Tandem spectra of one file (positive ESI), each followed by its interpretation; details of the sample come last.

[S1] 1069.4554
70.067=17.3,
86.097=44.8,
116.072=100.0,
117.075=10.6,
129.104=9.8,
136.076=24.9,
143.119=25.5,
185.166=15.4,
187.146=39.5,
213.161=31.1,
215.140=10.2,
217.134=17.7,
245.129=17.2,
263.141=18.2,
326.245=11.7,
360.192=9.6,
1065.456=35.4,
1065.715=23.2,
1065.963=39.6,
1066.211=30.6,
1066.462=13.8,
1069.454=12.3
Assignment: Fragments with one fitting formula: 143.119 C7H15N2O+, 129.104 C6H13N2O+, 116.072 C5H10NO2+, 86.097 C5H12N+, 70.067 C4H8N+. It comes off at 5.0 min.

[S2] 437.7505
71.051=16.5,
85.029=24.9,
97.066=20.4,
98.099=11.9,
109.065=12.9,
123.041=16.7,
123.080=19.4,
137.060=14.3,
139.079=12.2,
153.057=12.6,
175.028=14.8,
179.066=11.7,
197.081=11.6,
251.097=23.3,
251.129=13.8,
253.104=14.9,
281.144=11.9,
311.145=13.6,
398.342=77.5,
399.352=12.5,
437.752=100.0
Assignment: Fragments with one fitting formula: 97.066 C6H9O+, 85.029 C4H5O2+. It comes off at 4.7 min.

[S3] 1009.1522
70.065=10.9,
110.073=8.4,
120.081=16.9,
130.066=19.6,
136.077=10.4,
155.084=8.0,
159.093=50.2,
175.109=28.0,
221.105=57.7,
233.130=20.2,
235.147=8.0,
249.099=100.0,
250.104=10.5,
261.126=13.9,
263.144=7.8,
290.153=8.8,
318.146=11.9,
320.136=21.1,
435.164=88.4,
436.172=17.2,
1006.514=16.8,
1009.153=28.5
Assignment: Fragments with one fitting formula: 136.077 C8H10NO+, 130.066 C9H8N+, 120.081 C8H10N+, 70.065 C4H8N+. It comes off at 4.6 min.

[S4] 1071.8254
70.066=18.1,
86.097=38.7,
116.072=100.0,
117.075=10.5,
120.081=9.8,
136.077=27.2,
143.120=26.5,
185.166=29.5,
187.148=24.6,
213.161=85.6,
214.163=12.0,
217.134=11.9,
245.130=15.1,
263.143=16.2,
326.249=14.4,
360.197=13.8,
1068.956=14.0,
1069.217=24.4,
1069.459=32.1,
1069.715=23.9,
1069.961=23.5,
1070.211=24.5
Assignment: Fragments with one fitting formula: 143.120 C7H15N2O+, 136.077 C8H10NO+, 120.081 C8H10N+, 116.072 C5H10NO2+, 86.097 C5H12N+, 70.066 C4H8N+. It comes off at 5.0 min.

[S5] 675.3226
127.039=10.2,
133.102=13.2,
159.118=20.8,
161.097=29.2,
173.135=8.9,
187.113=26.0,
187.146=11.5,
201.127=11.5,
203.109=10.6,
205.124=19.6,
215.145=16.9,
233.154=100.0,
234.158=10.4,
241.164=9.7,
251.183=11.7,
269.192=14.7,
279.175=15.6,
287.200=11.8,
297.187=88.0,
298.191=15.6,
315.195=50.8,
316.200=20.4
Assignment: Best ion formula, uncertain: C32H51O15+. It comes off at 4.7 min.
Annotated peaks: m/z 297.187 C20H25O2+; m/z 269.192 C19H25O+; m/z 233.154 C15H21O2+; m/z 215.145 C15H19O+; m/z 205.124 C13H17O2+; m/z 203.109 C13H15O2+; m/z 187.113 C13H15O+; m/z 173.135 C13H17+; m/z 161.097 C11H13O+; m/z 159.118 C12H15+; m/z 133.102 C10H13+; m/z 127.039 C6H7O3+

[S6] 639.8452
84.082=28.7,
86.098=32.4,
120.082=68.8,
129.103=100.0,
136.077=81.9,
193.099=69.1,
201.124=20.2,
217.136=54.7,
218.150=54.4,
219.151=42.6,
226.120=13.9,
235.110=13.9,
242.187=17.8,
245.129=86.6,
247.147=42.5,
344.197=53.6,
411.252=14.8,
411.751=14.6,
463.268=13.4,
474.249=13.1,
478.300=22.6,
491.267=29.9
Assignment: Fragments with one fitting formula: 136.077 C8H10NO+, 120.082 C8H10N+, 86.098 C5H12N+, 84.082 C5H10N+. It comes off at 4.8 min.

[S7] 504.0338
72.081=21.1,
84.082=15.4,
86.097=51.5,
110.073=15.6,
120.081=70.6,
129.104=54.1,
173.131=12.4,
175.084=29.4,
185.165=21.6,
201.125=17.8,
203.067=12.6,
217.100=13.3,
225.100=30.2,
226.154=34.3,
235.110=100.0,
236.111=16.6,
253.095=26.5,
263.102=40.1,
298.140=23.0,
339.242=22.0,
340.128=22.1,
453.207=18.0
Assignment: Fragments with one fitting formula: 129.104 C6H13N2O+, 120.081 C8H10N+, 86.097 C5H12N+, 84.082 C5H10N+, 72.081 C4H10N+. It comes off at 4.7 min.

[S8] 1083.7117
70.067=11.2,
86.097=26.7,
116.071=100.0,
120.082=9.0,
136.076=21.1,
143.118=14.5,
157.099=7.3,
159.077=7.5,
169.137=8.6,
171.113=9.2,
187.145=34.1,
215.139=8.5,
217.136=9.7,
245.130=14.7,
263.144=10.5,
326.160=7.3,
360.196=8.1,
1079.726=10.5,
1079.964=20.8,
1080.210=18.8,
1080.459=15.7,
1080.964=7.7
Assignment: Fragments with one fitting formula: 159.077 C6H11N2O3+, 120.082 C8H10N+, 116.071 C5H10NO2+, 86.097 C5H12N+. It comes off at 4.9 min.

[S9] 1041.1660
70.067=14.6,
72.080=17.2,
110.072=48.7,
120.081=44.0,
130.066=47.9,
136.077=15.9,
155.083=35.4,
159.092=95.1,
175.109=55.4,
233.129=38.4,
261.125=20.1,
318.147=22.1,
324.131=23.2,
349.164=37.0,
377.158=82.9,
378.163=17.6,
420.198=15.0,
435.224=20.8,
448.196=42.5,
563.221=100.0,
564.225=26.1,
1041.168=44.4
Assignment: Fragments with one fitting formula: 159.092 C10H11N2+, 130.066 C9H8N+, 120.081 C8H10N+. It comes off at 4.5 min.

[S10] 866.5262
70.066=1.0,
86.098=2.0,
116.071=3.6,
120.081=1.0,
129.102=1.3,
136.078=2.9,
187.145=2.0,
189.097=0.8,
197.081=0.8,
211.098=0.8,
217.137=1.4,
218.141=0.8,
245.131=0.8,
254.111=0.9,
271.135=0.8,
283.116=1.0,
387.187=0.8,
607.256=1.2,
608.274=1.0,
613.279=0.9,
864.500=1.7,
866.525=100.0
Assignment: Fragments with one fitting formula: 136.078 C8H10NO+, 120.081 C8H10N+, 116.071 C5H10NO2+, 86.098 C5H12N+, 70.066 C4H8N+. It comes off at 4.8 min.

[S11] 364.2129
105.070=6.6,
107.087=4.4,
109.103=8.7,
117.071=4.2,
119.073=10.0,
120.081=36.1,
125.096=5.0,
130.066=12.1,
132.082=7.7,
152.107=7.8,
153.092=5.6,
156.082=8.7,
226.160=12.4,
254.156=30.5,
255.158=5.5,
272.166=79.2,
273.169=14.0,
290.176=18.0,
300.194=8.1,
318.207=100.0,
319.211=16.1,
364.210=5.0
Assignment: C20H30NO5+; most likely C20H29NO5 as [M+H]+. No structure assigned. Class: Carboxylic acids and derivatives. It comes off at 4.7 min.
Annotated peaks: m/z 290.176 C17H24NO3+ (C3H6O2 lost); m/z 272.166 C17H22NO2+ (C3H8O3 lost); m/z 254.156 C17H20NO+; m/z 226.160 C16H20N+; m/z 156.082 C11H10N+; m/z 153.092 C9H13O2+; m/z 132.082 C9H10N+; m/z 130.066 C9H8N+; m/z 125.096 C8H13O+; m/z 120.081 C8H10N+; m/z 117.071 C9H9+; m/z 109.103 C8H13+; m/z 107.087 C8H11+; m/z 105.070 C8H9+

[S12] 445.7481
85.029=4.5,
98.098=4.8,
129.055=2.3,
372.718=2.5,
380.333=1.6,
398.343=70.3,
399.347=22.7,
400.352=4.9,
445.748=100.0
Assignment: Fragments with one fitting formula: 98.098 C6H12N+, 85.029 C4H5O2+. It comes off at 4.6 min.

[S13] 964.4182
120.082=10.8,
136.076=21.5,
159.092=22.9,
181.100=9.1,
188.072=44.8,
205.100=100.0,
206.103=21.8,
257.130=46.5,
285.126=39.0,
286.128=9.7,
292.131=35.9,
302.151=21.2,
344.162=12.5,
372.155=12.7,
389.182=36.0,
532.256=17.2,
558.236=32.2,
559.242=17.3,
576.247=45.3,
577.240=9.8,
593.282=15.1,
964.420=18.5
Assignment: Fragments with one fitting formula: 159.092 C10H11N2+, 120.082 C8H10N+. It comes off at 4.7 min.

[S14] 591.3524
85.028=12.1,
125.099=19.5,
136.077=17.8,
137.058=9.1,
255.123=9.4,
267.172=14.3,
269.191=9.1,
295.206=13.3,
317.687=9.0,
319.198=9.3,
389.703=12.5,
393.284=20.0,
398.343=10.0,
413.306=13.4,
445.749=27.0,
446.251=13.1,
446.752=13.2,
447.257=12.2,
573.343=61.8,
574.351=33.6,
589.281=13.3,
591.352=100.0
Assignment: Losses from the precursor: H2O to 573.343. It comes off at 4.6 min.

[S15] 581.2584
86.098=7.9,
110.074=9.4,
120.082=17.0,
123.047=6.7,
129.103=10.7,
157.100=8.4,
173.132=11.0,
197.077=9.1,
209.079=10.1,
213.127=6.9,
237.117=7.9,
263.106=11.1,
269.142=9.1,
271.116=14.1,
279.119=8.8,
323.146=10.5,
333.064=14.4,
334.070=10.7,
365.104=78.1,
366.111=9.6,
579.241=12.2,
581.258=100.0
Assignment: Fragments with one fitting formula: 129.103 C6H13N2O+, 120.082 C8H10N+. It comes off at 4.4 min.

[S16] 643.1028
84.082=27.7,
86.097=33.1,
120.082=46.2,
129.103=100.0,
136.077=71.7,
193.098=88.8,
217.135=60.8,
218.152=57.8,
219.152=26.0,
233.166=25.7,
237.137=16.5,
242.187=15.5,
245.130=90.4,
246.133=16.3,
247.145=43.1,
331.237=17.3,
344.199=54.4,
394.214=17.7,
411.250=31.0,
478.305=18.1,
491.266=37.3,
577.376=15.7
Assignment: Fragments with one fitting formula: 136.077 C8H10NO+, 129.103 C6H13N2O+, 120.082 C8H10N+, 86.097 C5H12N+, 84.082 C5H10N+. It comes off at 4.8 min.

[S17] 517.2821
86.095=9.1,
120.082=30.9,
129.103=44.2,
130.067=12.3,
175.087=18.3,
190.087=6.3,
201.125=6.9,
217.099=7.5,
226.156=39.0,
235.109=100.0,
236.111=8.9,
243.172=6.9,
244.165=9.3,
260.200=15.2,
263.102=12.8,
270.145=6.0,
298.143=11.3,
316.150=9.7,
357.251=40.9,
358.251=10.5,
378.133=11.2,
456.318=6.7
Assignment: Fragments with one fitting formula: 130.067 C9H8N+, 120.082 C8H10N+. It comes off at 4.5 min.

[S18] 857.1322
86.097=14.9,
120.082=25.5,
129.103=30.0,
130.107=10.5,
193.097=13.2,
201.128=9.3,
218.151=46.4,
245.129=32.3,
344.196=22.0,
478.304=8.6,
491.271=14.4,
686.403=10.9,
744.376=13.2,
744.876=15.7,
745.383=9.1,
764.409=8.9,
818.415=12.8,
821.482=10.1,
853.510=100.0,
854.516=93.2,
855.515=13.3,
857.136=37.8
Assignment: Fragments with one fitting formula: 120.082 C8H10N+, 86.097 C5H12N+. It comes off at 4.8 min.

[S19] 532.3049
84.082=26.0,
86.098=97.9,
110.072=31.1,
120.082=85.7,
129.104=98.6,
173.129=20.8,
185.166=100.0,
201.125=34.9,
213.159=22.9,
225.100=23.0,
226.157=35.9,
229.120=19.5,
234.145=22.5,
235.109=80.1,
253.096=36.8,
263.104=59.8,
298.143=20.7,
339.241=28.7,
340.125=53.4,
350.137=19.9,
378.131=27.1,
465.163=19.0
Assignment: Fragments with one fitting formula: 129.104 C6H13N2O+, 120.082 C8H10N+, 110.072 C5H8N3+, 86.098 C5H12N+, 84.082 C5H10N+. Tentative formulas, best first: C28H42N3O7+ 0.17. It comes off at 4.8 min.

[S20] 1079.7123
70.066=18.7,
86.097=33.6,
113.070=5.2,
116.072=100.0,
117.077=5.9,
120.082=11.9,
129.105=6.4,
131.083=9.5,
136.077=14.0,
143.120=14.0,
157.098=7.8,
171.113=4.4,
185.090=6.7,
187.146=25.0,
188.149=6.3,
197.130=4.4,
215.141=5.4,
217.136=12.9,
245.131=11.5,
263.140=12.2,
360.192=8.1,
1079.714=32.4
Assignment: Fragments with one fitting formula: 143.120 C7H15N2O+, 136.077 C8H10NO+, 120.082 C8H10N+, 116.072 C5H10NO2+, 86.097 C5H12N+, 70.066 C4H8N+. It comes off at 4.9 min.

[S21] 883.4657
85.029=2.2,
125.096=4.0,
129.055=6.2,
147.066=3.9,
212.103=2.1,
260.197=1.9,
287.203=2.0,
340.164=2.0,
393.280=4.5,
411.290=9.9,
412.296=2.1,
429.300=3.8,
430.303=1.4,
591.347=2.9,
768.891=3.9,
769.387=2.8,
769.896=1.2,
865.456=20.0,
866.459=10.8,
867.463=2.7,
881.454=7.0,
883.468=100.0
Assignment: Losses from the precursor: H2O to 865.456. Fragments with one fitting formula: 85.029 C4H5O2+. It comes off at 4.5 min.

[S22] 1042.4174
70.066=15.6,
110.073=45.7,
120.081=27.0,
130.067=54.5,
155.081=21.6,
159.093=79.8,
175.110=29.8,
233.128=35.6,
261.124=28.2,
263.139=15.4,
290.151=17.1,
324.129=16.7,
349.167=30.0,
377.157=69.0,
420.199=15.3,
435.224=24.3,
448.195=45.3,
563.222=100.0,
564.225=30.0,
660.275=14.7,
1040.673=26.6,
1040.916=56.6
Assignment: Fragments with one fitting formula: 159.093 C10H11N2+, 130.067 C9H8N+, 120.081 C8H10N+, 70.066 C4H8N+. It comes off at 4.5 min.

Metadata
Study organism: Homo sapiens
Instrument: maXis
Preparation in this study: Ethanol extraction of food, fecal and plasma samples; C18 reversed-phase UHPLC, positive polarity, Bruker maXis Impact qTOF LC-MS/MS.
Sample: method: C18 RP-UHPLC, positive polarity, Bruker maXis Impact; material: potatoes; extract: ethanol
Project: CIAO C18-LC-MS/MS Positive Polarity
